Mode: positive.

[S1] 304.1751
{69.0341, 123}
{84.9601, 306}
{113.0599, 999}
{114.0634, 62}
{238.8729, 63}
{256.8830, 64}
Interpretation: Tentatively C=C(C)C(=O)OCCOCCOCCOC(=O)C(=C)C (C14H22O6, [M+NH4]+). Estimated probability 0.66. Observed at 357 s.
Peak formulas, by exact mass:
- 113.0599 C6H9O2+ (C8H17NO4 lost)
- 69.0341 C4H5O+
Chance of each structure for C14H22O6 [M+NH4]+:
- C=C(C)C(=O)OCCOCCOCCOC(=O)C(=C)C: 66%
- not listed: 34%

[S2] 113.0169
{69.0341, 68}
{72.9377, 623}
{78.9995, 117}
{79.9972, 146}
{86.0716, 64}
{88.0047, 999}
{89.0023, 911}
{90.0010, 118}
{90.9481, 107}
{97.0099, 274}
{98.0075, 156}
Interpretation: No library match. Formula: undetermined. Observed at 357 s.

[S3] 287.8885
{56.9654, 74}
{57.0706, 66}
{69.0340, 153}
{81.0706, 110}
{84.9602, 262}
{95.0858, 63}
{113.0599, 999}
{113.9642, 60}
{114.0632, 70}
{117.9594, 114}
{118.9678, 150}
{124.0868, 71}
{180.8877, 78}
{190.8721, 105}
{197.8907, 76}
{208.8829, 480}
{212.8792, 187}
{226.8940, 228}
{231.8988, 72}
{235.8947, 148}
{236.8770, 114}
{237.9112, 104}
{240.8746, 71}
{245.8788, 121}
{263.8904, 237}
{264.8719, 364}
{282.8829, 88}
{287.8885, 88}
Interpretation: Likely inorganic or metal-containing ion. Estimated probability 0.80. Observed at 357 s.

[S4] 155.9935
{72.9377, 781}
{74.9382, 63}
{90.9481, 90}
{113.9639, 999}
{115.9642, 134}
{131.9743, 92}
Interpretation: Likely inorganic or metal-containing ion. Estimated probability 0.80. Observed at 358 s.

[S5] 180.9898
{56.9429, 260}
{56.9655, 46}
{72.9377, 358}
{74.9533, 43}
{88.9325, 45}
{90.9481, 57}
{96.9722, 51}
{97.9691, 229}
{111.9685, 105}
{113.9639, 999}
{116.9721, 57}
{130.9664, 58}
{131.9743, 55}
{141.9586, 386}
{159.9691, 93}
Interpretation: Likely inorganic or metal-containing ion. Estimated probability 0.80. Observed at 359 s.

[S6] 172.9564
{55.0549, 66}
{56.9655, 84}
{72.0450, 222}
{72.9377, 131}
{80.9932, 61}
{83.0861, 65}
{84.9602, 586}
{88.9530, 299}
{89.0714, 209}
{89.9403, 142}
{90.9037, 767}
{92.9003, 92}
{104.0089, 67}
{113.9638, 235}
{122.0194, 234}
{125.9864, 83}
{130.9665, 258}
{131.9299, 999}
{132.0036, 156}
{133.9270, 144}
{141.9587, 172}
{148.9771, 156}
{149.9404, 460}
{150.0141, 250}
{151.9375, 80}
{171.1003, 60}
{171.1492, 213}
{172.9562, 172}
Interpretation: Likely inorganic or metal-containing ion. Estimated probability 0.80. Observed at 359 s.

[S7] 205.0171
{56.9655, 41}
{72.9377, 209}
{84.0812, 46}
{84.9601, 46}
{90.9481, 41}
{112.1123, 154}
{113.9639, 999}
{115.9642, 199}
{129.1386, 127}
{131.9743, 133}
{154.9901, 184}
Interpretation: Reads as iron adduct ion (FeC7H9N4+). Estimated probability 0.94. Observed at 359 s.

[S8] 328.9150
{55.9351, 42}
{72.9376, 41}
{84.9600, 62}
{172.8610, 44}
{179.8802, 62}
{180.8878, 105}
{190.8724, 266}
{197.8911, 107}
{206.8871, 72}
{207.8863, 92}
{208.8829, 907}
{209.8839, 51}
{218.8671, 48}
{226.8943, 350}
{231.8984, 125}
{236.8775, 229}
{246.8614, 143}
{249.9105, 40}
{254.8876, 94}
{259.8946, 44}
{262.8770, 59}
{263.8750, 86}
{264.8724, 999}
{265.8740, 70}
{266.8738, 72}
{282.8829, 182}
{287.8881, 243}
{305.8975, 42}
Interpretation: Likely inorganic or metal-containing ion. Estimated probability 0.80. Observed at 359 s.

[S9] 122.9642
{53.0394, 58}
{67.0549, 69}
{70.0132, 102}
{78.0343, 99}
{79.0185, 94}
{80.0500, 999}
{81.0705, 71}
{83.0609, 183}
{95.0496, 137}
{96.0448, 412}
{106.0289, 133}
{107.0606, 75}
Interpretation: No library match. Formula: undetermined. Observed at 360 s.

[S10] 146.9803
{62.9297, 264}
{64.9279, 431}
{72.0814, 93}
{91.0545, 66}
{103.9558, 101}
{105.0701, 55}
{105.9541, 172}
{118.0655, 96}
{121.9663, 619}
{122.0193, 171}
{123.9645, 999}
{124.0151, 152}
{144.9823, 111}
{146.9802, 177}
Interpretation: Likely inorganic or metal-containing ion. This scan alone may not settle the call. Estimated probability 0.78. Observed at 360 s.

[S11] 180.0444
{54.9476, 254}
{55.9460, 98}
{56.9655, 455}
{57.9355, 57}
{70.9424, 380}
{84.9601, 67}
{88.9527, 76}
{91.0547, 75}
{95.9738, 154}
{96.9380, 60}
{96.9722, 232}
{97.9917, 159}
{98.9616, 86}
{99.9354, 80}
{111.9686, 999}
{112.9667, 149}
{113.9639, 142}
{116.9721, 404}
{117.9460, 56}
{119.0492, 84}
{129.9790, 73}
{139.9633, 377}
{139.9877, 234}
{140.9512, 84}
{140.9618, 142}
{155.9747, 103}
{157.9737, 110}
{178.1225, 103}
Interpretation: Likely inorganic or metal-containing ion. Estimated probability 0.80. Observed at 360 s.

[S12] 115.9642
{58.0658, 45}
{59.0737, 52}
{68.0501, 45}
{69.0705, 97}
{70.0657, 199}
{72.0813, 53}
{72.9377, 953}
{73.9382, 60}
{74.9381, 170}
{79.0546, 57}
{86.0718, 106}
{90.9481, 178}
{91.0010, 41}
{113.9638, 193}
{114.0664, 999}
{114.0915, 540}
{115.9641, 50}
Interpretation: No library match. Formula: undetermined. Observed at 361 s.

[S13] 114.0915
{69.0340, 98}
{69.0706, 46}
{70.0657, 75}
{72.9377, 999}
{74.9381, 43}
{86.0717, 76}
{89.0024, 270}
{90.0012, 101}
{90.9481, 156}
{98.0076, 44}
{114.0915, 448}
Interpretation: Ion formula probably C6H12NO+. Much of the strong signal is not assigned to this ion. Observed at 361 s.

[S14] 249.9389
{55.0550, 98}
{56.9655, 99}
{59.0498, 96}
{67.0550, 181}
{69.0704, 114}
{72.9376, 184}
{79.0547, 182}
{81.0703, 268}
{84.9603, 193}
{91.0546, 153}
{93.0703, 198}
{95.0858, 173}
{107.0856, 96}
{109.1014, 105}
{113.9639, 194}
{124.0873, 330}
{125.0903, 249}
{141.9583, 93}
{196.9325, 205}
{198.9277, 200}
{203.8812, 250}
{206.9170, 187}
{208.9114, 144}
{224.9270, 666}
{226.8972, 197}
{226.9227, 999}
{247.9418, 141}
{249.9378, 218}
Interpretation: Likely inorganic or metal-containing ion. This scan alone may not settle the call. Estimated probability 0.78. Observed at 361 s.

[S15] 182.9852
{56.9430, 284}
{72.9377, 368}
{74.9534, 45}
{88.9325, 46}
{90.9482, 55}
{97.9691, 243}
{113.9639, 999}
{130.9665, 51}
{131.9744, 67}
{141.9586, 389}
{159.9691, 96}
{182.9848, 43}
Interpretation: Likely inorganic or metal-containing ion. Estimated probability 0.80. Observed at 362 s.

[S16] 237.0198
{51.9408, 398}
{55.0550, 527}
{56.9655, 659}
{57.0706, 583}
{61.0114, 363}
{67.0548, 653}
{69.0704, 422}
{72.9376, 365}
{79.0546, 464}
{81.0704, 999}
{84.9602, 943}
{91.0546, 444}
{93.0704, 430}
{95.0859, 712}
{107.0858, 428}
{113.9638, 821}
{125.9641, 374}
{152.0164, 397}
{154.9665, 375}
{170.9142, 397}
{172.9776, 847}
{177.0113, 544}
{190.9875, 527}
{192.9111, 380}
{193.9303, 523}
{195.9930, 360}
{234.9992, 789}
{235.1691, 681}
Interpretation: Likely inorganic or metal-containing ion. This scan alone may not settle the call. Estimated probability 0.78. Observed at 363 s.

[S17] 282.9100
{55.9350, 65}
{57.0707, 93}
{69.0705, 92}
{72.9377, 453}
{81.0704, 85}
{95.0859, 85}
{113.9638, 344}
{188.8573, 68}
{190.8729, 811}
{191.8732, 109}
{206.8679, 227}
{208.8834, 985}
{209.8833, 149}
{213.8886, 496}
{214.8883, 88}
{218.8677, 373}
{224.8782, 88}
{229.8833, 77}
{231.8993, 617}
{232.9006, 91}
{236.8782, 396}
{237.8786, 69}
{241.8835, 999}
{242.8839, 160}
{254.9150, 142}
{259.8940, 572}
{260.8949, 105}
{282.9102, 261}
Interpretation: Likely inorganic or metal-containing ion. Estimated probability 0.80. Observed at 363 s.

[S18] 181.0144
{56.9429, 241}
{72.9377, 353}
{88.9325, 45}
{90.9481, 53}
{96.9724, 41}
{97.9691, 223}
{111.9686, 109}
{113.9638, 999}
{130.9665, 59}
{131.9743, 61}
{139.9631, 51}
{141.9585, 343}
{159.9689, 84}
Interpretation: Likely inorganic or metal-containing ion. Estimated probability 0.80. Observed at 363 s.

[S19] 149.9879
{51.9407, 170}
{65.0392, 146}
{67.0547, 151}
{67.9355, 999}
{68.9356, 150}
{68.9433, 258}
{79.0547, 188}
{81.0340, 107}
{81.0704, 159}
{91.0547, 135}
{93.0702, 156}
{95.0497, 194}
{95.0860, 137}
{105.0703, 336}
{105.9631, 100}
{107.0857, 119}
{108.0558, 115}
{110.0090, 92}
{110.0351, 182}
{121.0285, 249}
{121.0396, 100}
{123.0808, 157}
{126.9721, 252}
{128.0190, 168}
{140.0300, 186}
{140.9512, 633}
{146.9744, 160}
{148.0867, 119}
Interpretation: Likely inorganic or metal-containing ion. This scan alone may not settle the call. Estimated probability 0.78. Observed at 364 s.

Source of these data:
Organism or sample type: Mus musculus
Instrument: Q Exactive
Study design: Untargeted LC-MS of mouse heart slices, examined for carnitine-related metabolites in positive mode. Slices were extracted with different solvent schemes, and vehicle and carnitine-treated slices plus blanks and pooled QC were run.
Latitude and longitude as deposited: 35.19 N, 97.44 W
Method: C8 column, positive mode, Q Exactive
Extract: methanol-water (1:1)
Material: heart slices
Dataset: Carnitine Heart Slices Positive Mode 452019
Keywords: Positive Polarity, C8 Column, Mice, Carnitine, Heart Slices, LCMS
